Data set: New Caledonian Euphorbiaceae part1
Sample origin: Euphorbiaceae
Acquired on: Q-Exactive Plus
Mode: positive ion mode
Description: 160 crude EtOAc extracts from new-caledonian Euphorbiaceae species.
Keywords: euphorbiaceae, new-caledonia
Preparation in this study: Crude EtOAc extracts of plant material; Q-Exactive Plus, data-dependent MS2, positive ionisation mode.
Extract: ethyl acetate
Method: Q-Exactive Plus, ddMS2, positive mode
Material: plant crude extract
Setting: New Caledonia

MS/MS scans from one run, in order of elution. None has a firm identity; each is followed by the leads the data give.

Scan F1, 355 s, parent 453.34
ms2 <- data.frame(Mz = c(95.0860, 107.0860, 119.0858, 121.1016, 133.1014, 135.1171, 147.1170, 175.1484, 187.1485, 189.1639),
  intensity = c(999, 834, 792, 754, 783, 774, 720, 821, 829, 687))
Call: Low-mass fragments fit 119.0858 C9H11+, 107.0860 C8H11+, 95.0860 C7H11+.

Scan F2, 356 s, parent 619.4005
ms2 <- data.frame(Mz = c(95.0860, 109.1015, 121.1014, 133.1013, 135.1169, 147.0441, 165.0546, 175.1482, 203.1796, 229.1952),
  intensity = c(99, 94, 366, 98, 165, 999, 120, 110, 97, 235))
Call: Low-mass fragments fit 109.1015 C8H13+, 95.0860 C7H11+.

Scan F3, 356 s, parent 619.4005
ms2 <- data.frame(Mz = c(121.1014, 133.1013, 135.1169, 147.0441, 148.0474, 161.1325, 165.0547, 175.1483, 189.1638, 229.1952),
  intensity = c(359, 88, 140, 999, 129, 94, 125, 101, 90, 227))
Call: Low-mass fragments fit 161.1325 C12H17+.

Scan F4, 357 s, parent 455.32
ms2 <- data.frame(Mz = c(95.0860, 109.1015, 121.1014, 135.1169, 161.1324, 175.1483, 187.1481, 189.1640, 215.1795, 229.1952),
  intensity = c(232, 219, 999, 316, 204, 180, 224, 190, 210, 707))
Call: Low-mass fragments fit 161.1324 C12H17+, 109.1015 C8H13+, 95.0860 C7H11+.

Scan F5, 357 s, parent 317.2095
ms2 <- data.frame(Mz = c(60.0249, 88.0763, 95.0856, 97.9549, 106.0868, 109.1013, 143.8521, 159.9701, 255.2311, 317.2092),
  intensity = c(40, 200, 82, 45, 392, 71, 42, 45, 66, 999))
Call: Low-mass fragments fit 109.1013 C8H13+, 106.0868 C4H12NO2+, 95.0856 C7H11+, 88.0763 C4H10NO+.

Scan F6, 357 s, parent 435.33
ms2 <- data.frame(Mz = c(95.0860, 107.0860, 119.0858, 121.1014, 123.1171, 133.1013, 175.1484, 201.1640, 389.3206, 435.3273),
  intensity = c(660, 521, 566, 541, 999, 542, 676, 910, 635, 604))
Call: Low-mass fragments fit 119.0858 C9H11+, 107.0860 C8H11+, 95.0860 C7H11+.

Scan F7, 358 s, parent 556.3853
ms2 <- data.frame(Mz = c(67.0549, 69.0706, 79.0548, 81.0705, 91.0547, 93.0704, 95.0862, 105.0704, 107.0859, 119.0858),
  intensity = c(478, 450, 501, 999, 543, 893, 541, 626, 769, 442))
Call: Low-mass fragments fit 119.0858 C9H11+, 107.0859 C8H11+, 105.0704 C8H9+, 95.0862 C7H11+, 93.0704 C7H9+, 91.0547 C7H7+, 81.0705 C6H9+, 79.0548 C6H7+, 69.0706 C5H9+, 67.0549 C5H7+. Often a marker: 91.0547 (benzyl or tropylium); isomers are possible.

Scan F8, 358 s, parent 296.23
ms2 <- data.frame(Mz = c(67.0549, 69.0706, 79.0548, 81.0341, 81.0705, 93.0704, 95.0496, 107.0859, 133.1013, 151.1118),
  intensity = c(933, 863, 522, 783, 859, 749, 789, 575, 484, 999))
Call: Tentatively the lipid FA 18:3;O (C18H30O3, [M+H]+). What was isolated is the M+1 isotope of that ion.

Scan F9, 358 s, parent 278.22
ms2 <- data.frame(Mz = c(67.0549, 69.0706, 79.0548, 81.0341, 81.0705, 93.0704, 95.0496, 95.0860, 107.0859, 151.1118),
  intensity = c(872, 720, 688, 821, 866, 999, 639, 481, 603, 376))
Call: Low-mass fragments fit 95.0860 C7H11+, 81.0705 C6H9+, 69.0706 C5H9+, 67.0549 C5H7+.

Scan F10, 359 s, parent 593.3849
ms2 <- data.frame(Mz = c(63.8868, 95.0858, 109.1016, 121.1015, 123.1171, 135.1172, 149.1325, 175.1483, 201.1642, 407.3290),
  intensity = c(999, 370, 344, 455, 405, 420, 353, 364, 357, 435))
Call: Low-mass fragments fit 149.1325 C11H17+, 109.1016 C8H13+, 95.0858 C7H11+.

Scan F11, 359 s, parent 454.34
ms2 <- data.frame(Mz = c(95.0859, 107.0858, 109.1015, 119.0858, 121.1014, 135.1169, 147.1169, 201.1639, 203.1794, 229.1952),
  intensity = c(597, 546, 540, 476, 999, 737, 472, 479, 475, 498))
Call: Ion C30H45O3+, likely [M+H-H2O]+ of C30H46O4; structure open. Class: Prenol lipids. What was isolated is the M+1 isotope of that ion.

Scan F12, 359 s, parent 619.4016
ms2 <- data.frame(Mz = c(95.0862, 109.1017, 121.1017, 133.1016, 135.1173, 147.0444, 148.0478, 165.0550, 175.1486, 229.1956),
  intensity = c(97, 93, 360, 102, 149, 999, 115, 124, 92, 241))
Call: Low-mass fragments fit 109.1017 C8H13+, 95.0862 C7H11+.

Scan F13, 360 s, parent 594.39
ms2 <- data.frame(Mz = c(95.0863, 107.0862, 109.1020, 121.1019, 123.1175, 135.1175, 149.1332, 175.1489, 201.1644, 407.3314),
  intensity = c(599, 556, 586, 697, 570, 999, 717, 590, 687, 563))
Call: Low-mass fragments fit 149.1332 C11H17+, 109.1020 C8H13+, 107.0862 C8H11+, 95.0863 C7H11+.

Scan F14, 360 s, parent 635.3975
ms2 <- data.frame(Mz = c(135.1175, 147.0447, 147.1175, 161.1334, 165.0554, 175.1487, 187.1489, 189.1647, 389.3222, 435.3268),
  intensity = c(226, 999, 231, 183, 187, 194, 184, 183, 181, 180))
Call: Low-mass fragments fit 161.1334 C12H17+.

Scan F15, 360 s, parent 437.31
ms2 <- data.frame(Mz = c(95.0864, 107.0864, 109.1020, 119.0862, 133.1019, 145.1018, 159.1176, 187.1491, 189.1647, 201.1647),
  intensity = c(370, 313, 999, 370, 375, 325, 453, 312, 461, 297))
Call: Low-mass fragments fit 119.0862 C9H11+, 109.1020 C8H13+, 107.0864 C8H11+, 95.0864 C7H11+.

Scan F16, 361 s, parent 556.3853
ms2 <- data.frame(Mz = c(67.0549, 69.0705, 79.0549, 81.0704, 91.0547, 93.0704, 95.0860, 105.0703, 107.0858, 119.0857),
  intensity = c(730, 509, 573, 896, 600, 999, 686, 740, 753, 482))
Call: Low-mass fragments fit 119.0857 C9H11+, 107.0858 C8H11+, 105.0703 C8H9+, 95.0860 C7H11+, 93.0704 C7H9+, 91.0547 C7H7+, 81.0704 C6H9+, 79.0549 C6H7+, 69.0705 C5H9+, 67.0549 C5H7+. Often a marker: 91.0547 (benzyl or tropylium); isomers are possible.

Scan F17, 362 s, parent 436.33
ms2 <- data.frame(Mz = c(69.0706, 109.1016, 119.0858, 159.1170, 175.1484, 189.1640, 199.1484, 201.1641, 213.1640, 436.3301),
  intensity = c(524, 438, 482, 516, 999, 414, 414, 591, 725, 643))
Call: Low-mass fragments fit 119.0858 C9H11+, 109.1016 C8H13+, 69.0706 C5H9+.

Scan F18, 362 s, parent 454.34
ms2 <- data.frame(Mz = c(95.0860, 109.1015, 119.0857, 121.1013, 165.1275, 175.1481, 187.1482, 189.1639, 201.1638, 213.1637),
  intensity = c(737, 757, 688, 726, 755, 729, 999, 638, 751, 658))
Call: Ion formula probably C30H45O3+. What was isolated is the M+1 isotope of that ion.

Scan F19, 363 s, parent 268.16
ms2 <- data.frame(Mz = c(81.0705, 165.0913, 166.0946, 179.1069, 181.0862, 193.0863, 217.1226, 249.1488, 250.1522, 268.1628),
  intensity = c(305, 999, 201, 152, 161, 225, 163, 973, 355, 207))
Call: Low-mass fragments fit 81.0705 C6H9+.

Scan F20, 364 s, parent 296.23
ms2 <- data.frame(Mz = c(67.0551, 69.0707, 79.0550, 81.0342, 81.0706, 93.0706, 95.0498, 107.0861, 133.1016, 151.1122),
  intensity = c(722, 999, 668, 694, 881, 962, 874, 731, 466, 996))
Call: Tentatively the lipid FA 18:3;O (C18H30O3, [M+H]+). What was isolated is the M+1 isotope of that ion.

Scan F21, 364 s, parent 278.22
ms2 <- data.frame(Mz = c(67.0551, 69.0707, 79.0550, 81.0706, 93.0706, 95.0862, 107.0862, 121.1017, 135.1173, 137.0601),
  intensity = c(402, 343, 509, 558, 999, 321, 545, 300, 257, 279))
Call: Ion formula probably C18H29O2+. What was isolated is the M+1 isotope of that ion.

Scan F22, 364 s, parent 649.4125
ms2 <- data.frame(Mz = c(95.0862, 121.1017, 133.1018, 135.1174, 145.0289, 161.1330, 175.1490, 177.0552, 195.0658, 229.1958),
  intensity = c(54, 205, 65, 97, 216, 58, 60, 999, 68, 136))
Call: Low-mass fragments fit 161.1330 C12H17+, 95.0862 C7H11+.

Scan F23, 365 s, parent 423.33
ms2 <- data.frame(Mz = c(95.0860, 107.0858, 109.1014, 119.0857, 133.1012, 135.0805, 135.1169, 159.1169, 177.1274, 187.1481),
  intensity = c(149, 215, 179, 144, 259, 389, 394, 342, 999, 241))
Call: Low-mass fragments fit 119.0857 C9H11+, 109.1014 C8H13+, 107.0858 C8H11+, 95.0860 C7H11+.

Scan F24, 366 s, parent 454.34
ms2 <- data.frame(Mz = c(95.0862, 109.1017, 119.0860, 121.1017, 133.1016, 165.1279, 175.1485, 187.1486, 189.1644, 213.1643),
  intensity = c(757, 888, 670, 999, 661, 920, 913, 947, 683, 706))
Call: Ion formula C30H45O3+; adduct and structure open. What was isolated is the M+1 isotope of that ion.

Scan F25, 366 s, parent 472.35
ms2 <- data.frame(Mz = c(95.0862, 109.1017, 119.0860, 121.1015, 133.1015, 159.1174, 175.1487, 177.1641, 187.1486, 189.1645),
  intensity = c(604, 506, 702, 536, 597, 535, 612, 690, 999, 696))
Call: Ion C30H47O4+, likely [M+H]+ of C30H46O4; structure open. What was isolated is the M+1 isotope of that ion.

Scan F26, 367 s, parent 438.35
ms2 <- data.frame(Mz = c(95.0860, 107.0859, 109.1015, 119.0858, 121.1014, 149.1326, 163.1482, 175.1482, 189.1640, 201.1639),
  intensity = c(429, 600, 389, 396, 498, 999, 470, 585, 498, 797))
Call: Low-mass fragments fit 163.1482 C12H19+, 149.1326 C11H17+, 119.0858 C9H11+, 109.1015 C8H13+, 107.0859 C8H11+, 95.0860 C7H11+.

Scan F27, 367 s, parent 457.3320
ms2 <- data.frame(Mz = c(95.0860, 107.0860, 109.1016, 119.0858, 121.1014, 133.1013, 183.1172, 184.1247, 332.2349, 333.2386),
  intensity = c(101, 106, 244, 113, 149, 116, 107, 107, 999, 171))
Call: Low-mass fragments fit 119.0858 C9H11+, 109.1016 C8H13+, 107.0860 C8H11+, 95.0860 C7H11+.

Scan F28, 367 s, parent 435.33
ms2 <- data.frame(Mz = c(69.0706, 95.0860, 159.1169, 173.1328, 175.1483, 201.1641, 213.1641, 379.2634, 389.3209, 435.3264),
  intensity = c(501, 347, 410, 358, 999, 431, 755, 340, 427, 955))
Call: Low-mass fragments fit 173.1328 C13H17+, 95.0860 C7H11+, 69.0706 C5H9+.

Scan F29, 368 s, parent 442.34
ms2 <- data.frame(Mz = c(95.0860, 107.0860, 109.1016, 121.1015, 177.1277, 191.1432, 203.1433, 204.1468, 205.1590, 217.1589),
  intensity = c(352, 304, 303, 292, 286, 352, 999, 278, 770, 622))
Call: Ion C29H45O3+, likely [M+H]+ of C29H44O3; structure open. Class: Prenol lipids. What was isolated is the M+1 isotope of that ion.

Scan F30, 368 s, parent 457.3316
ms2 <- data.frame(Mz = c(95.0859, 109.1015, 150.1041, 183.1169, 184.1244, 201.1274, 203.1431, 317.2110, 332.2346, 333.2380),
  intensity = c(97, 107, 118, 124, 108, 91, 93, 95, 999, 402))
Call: Low-mass fragments fit 109.1015 C8H13+, 95.0859 C7H11+.

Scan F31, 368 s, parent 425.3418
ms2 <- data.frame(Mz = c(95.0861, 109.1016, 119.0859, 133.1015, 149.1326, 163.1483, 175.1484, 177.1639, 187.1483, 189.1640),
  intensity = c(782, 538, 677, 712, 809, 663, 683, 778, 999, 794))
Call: Low-mass fragments fit 163.1483 C12H19+, 149.1326 C11H17+, 119.0859 C9H11+, 109.1016 C8H13+, 95.0861 C7H11+.

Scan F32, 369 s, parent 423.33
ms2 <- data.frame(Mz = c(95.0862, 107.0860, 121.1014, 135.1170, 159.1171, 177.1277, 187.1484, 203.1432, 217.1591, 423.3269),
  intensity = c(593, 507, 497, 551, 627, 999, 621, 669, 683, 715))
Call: Low-mass fragments fit 107.0860 C8H11+, 95.0862 C7H11+.

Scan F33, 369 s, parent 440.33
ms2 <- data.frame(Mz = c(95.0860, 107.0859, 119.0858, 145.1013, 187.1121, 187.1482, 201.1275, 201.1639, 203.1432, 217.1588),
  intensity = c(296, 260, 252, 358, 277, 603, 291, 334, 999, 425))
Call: Low-mass fragments fit 119.0858 C9H11+, 107.0859 C8H11+, 95.0860 C7H11+.

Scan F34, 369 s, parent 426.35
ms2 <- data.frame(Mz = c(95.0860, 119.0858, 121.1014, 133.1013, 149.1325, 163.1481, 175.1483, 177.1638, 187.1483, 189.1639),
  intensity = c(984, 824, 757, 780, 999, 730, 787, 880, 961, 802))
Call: Low-mass fragments fit 163.1481 C12H19+, 149.1325 C11H17+, 119.0858 C9H11+, 95.0860 C7H11+.
